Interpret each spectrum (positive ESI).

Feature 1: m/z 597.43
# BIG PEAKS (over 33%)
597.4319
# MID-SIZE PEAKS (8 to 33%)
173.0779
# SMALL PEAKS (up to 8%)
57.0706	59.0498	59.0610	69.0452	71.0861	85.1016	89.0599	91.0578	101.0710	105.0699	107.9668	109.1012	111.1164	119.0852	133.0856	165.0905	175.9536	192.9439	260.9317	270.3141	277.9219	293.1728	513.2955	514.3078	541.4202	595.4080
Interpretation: By mass alone: 109.1012 C8H13+, 105.0699 C8H9+, 89.0599 C4H9O2+, 71.0861 C5H11+, 69.0452 C3H5N2+. Possible markers: 89.0599 (polyethylene glycol unit). Retention 1123 s.

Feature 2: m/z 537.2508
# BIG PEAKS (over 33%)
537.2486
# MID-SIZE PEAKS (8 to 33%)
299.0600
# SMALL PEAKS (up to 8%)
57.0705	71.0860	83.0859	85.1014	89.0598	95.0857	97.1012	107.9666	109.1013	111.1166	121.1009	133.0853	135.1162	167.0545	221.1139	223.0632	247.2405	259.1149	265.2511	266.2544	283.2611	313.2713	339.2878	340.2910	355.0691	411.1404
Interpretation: By mass alone: 109.1013 C8H13+, 97.1012 C7H13+, 95.0857 C7H11+, 89.0598 C4H9O2+, 57.0705 C4H9+. Possible markers: 89.0598 (polyethylene glycol unit). Retention 1128 s.

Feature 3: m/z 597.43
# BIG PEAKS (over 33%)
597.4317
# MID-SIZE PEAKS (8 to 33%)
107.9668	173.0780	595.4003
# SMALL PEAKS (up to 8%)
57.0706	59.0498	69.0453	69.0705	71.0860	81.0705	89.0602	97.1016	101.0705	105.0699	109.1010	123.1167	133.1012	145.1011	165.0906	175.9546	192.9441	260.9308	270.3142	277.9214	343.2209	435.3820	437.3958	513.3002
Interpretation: By mass alone: 109.1010 C8H13+, 105.0699 C8H9+, 89.0602 C4H9O2+, 71.0860 C5H11+, 69.0453 C3H5N2+. Retention 1130 s.

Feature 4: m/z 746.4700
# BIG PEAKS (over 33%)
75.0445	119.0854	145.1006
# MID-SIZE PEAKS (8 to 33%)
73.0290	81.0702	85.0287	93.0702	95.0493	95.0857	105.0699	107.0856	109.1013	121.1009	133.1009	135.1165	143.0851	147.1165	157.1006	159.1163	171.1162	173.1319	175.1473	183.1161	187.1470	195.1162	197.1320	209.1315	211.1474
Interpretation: By mass alone: 133.1009 C10H13+, 121.1009 C9H13+, 119.0854 C9H11+, 107.0856 C8H11+, 75.0445 C3H7O2+. Retention 1133 s.

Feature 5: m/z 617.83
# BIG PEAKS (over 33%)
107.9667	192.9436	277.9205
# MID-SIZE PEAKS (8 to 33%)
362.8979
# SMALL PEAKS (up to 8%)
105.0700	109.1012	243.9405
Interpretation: Reads as inorganic or metal-containing ion. Confidence 0.80. Retention 1127 s.

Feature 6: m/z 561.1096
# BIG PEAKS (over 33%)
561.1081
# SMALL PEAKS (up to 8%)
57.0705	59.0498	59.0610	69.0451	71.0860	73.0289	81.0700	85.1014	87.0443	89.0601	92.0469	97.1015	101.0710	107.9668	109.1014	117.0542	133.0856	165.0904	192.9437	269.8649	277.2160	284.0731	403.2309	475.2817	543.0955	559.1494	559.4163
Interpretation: By mass alone: 117.0542 C5H9O3+, 89.0601 C4H9O2+, 73.0289 C3H5O2+, 71.0860 C5H11+, 57.0705 C4H9+. Possible markers: 89.0601 (polyethylene glycol unit). Retention 1126 s.

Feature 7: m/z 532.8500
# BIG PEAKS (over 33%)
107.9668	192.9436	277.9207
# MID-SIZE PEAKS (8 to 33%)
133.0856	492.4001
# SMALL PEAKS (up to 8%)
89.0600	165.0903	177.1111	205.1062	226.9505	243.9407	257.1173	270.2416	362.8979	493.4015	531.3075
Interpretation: Reads as inorganic or metal-containing ion. Confidence 0.80. Retention 1128 s.

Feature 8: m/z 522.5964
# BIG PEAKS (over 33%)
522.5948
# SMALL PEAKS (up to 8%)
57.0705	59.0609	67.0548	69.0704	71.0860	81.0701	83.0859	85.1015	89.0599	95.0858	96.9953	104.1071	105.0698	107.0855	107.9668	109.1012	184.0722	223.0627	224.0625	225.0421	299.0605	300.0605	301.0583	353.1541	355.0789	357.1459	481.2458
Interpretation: By mass alone: 109.1012 C8H13+, 104.1071 C5H14NO+, 95.0858 C7H11+, 81.0701 C6H9+, 57.0705 C4H9+. Possible markers: 104.1071 (choline). Retention 1131 s.

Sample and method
Species: Nostoc punctiforme
Acquired on: Q Exactive
Preparation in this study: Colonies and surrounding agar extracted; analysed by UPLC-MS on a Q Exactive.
Sample metadata: extract: colony and surrounding agar; strain: ATCC 29133 (PCC 73102); genotype: wild type
Data set: Nostoc punctiforme ATCC 29133
MassIVE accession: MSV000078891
